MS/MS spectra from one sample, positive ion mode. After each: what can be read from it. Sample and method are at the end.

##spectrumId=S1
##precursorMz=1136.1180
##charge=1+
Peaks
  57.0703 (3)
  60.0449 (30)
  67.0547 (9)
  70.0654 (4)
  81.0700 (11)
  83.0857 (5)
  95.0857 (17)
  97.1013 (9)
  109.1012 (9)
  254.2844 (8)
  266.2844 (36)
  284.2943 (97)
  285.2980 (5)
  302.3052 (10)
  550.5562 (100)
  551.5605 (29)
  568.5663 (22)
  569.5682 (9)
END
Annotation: Ion formula probably C72H147N2O6+. This ion alone may not settle the call. Confidence 0.87. It comes off at 375 s.
Fragment ions: 60.0449 C2H6NO+; 67.0547 C5H7+; 81.0700 C6H9+; 83.0857 C6H11+; 95.0857 C7H11+; 97.1013 C7H13+; 109.1012 C8H13+; 254.2844 C17H36N+; 266.2844 C18H36N+; 284.2943 C18H38NO+; 302.3052 C18H40NO2+

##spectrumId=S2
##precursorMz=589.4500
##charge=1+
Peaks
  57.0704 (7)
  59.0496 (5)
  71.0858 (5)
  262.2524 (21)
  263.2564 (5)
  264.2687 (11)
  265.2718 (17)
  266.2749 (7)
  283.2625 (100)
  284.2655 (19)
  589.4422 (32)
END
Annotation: Ranked ion formulas (unconfirmed): C35H62N2O3P+ 0.62. Top candidate: [M+H]+ of C35H61N2O3P. Assuming C35H62N2O3P+: main product ions: 264.2687 C18H34N+, 262.2524 C18H32N+, 71.0858 C5H11+, 57.0704 C4H9+. It comes off at 384 s.

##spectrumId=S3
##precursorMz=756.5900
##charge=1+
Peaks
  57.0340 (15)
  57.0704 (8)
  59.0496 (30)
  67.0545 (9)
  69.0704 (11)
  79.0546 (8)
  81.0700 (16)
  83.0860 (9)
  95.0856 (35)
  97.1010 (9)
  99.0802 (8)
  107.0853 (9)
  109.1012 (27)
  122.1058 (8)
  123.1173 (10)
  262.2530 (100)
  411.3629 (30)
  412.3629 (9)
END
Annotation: Likely the lipid PE 38:1 (C43H84NO8P, [M+H-H2O]+). Confidence 0.75. It comes off at 386 s.
Fragment ions: 57.0340 C3H5O+; 57.0704 C4H9+; 59.0496 C3H7O+; 67.0545 C5H7+; 69.0704 C5H9+; 79.0546 C6H7+; 81.0700 C6H9+; 83.0860 C6H11+; 95.0856 C7H11+; 97.1010 C7H13+; 99.0802 C6H11O+; 107.0853 C8H11+; 109.1012 C8H13+; 123.1173 C9H15+; 262.2530 C18H32N+; 411.3629 C29H47O+

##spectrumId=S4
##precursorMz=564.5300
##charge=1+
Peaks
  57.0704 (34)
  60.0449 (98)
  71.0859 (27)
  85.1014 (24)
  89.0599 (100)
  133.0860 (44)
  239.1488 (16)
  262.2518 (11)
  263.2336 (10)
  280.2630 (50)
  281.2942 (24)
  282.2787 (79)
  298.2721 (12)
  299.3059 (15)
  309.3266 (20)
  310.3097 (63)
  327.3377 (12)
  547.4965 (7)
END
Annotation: Fragments with one fitting formula: 89.0599 C4H9O2+, 85.1014 C6H13+, 71.0859 C5H11+, 60.0449 C2H6NO+, 57.0704 C4H9+. It comes off at 399 s.

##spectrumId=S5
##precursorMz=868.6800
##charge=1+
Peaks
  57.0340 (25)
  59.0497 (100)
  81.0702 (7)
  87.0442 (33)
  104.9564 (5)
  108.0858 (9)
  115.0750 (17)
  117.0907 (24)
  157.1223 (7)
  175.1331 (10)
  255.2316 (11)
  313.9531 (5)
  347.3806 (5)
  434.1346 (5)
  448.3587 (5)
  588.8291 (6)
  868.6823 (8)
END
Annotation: A weak lead: HexCer 42:0;O4, C48H95NO10, [M+Na]+. This ion alone may not settle the call. Confidence 0.61. It comes off at 401 s.
Fragment ions: 57.0340 C3H5O+; 59.0497 C3H7O+; 81.0702 C6H9+; 87.0442 C4H7O2+; 115.0750 C6H11O2+; 117.0907 C6H13O2+; 157.1223 C9H17O2+; 175.1331 C9H19O3+; 255.2316 C16H31O2+; 448.3587 C31H46NO+; 868.6823 C48H95NNaO10+ (precursor)

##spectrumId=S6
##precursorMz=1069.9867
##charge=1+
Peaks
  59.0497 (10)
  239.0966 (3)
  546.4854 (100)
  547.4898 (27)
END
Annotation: The ion is C66H130N2NaO6+. This ion alone may not settle the call. Much of the strong signal is not assigned to this ion. It comes off at 403 s.

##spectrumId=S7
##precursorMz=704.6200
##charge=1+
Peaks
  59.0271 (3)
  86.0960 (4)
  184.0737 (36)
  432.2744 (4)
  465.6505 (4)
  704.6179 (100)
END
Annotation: Fragments with one fitting formula: 86.0960 C5H12N+. Ranked ion formulas (unconfirmed): C44H82NO5+ 0.20. It comes off at 405 s.

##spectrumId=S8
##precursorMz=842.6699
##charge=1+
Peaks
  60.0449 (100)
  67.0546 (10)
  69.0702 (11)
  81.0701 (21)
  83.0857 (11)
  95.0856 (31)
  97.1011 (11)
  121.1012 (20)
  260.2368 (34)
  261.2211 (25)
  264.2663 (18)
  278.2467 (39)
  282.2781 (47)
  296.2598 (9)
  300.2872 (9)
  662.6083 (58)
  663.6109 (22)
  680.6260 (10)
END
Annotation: Precursor loses C6H12O6 to 662.6083. Fragments with one fitting formula: 121.1012 C9H13+, 97.1011 C7H13+, 95.0856 C7H11+, 83.0857 C6H11+, 81.0701 C6H9+, 69.0702 C5H9+, 67.0546 C5H7+, 60.0449 C2H6NO+. It comes off at 412 s.

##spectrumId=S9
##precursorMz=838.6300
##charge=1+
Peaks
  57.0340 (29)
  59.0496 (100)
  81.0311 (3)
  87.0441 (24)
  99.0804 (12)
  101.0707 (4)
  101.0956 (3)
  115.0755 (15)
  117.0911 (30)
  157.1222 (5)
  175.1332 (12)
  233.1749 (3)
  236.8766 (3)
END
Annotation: Fragments with one fitting formula: 87.0441 C4H7O2+, 59.0496 C3H7O+, 57.0340 C3H5O+. It comes off at 414 s.

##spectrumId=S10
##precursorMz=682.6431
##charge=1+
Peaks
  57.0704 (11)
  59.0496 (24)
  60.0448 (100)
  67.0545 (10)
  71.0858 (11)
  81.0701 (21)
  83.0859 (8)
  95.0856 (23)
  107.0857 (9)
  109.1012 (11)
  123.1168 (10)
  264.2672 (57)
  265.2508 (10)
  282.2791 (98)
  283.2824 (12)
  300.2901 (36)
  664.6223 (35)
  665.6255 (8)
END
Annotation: Fragments with one fitting formula: 123.1168 C9H15+, 109.1012 C8H13+, 107.0857 C8H11+, 95.0856 C7H11+, 83.0859 C6H11+, 81.0701 C6H9+, 71.0858 C5H11+, 67.0545 C5H7+, 60.0448 C2H6NO+, 59.0496 C3H7O+, 57.0704 C4H9+. It comes off at 414 s.

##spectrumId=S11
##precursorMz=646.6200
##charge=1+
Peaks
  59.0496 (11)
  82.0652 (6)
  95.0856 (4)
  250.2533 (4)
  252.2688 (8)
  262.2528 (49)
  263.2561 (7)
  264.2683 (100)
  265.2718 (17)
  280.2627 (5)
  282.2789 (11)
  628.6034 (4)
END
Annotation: Fragments with one fitting formula: 82.0652 C5H8N+, 59.0496 C3H7O+. It comes off at 421 s.

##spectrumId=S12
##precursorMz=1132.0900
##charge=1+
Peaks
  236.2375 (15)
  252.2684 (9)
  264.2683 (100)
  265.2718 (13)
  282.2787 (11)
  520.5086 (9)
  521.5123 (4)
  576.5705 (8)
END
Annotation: Ion formula probably C72H143N2O6+. Confidence 0.90. It comes off at 423 s.
Fragment ions: 236.2375 C16H30N+; 252.2684 C17H34N+; 264.2683 C18H34N+; 282.2787 C18H36NO+

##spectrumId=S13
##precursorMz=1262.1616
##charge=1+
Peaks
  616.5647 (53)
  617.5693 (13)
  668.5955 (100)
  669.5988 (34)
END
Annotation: The ion is C80H154N2NaO6+. This ion alone may not settle the call. Much of the strong signal is not assigned to this ion. It comes off at 425 s.

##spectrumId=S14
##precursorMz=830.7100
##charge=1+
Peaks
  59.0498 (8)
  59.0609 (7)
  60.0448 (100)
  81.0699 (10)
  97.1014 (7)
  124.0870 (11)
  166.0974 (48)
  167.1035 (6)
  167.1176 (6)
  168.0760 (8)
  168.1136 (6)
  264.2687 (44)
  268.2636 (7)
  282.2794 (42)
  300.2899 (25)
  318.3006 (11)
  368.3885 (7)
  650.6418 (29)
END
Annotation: Ion C48H96NO9+, likely [M+H]+ of C48H95NO9; structure open. Confidence 0.88. It comes off at 430 s.
Fragment ions: 59.0498 C3H7O+; 60.0448 C2H6NO+; 81.0699 C6H9+; 97.1014 C7H13+; 264.2687 C18H34N+; 268.2636 C17H34NO+; 282.2794 C18H36NO+; 300.2899 C18H38NO2+; 318.3006 C18H40NO3+; 368.3885 C24H50NO+; 650.6418 C42H84NO3+

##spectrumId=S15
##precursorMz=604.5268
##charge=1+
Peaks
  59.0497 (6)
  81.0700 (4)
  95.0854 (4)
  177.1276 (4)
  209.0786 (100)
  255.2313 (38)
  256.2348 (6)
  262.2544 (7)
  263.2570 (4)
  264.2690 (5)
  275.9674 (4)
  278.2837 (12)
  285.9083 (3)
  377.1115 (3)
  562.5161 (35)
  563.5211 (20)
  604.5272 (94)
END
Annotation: Ion formula probably C38H70NO4+. A better scan would help confirm this. It comes off at 441 s.

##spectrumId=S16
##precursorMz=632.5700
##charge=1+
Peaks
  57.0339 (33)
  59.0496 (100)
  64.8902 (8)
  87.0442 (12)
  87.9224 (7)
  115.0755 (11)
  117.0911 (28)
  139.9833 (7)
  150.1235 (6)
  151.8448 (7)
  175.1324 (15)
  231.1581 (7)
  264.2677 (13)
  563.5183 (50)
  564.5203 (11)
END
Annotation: Fragments with one fitting formula: 150.1235 C5H16N3O2+, 87.0442 C4H7O2+, 59.0496 C3H7O+, 57.0339 C3H5O+. It comes off at 442 s.

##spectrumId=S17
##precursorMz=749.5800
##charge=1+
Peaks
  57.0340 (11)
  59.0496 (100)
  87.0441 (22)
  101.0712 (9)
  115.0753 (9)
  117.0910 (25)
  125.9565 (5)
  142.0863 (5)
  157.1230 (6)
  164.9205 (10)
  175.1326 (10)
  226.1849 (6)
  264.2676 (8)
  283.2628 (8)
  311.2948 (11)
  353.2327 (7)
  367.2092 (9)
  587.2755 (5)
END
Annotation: Fragments with one fitting formula: 157.1230 C9H17O2+, 101.0712 C4H9N2O+, 87.0441 C4H7O2+, 59.0496 C3H7O+, 57.0340 C3H5O+. Ranked ion formulas (unconfirmed): C40H82N2O8P+ 0.28. It comes off at 444 s.

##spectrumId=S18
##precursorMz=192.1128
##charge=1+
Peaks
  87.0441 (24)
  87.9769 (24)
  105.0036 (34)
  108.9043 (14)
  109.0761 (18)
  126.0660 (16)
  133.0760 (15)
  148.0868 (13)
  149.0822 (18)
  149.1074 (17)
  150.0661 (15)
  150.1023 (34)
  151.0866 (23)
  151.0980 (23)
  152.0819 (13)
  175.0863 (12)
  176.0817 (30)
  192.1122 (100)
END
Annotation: Ion formula probably C10H14N3O+. Confidence 0.81. It comes off at 445 s.
Fragment ions: 109.0761 C6H9N2+ (loss of C4H5NO); 126.0660 C5H8N3O+ (loss of C5H6); 133.0760 C8H9N2+ (loss of C2H5NO); 148.0868 C8H10N3+ (loss of C2H4O); 149.1074 C9H13N2+ (loss of HNCO); 150.0661 C7H8N3O+ (loss of C3H6); 150.1023 C8H12N3+ (loss of C2H2O); 151.0866 C8H11N2O+ (loss of C2H3N); 152.0819 C7H10N3O+ (loss of C3H4); 175.0863 C10H11N2O+ (loss of NH3); 176.0817 C9H10N3O+ (loss of CH4); 192.1122 C10H14N3O+ (precursor)

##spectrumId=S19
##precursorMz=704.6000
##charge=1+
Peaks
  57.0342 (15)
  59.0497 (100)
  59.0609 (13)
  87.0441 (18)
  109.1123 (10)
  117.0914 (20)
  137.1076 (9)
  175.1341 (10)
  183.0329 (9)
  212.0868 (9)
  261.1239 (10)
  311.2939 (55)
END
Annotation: Fragments with one fitting formula: 137.1076 C8H13N2+, 87.0441 C4H7O2+, 59.0609 C2H7N2+, 59.0497 C3H7O+, 57.0342 C3H5O+. It comes off at 450 s.

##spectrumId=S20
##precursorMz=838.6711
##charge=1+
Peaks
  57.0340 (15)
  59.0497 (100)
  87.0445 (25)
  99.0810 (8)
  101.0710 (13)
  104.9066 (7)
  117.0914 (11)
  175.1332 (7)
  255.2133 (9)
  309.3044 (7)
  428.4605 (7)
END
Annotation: Fragments with one fitting formula: 117.0914 C6H13O2+, 101.0710 C4H9N2O+, 99.0810 C6H11O+, 87.0445 C4H7O2+, 59.0497 C3H7O+, 57.0340 C3H5O+. It comes off at 452 s.

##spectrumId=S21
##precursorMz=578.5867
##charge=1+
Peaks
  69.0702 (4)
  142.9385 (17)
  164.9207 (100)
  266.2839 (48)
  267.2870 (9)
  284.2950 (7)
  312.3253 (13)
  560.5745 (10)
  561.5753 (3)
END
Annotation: The ion is C38H76NO2+. Much of the strong signal is not assigned to this ion. It comes off at 458 s.

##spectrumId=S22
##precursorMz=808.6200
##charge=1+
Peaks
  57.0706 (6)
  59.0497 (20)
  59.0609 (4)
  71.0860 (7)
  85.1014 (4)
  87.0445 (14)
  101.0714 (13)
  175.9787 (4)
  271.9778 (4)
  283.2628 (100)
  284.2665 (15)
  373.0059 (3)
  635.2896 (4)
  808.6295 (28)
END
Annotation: Fragments with one fitting formula: 101.0714 C4H9N2O+, 87.0445 C4H7O2+, 71.0860 C5H11+, 59.0497 C3H7O+, 57.0706 C4H9+. It comes off at 459 s.

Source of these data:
Sample origin: Homo sapiens
Mass spectrometer: Q Exactive
This injection: extract: ethanol-water (9:1); method: C18 reverse phase, positive ESI, Q Exactive; time: day 1; material: feces
Tags: SEED, untargeted metabolomics, fecal
MassIVE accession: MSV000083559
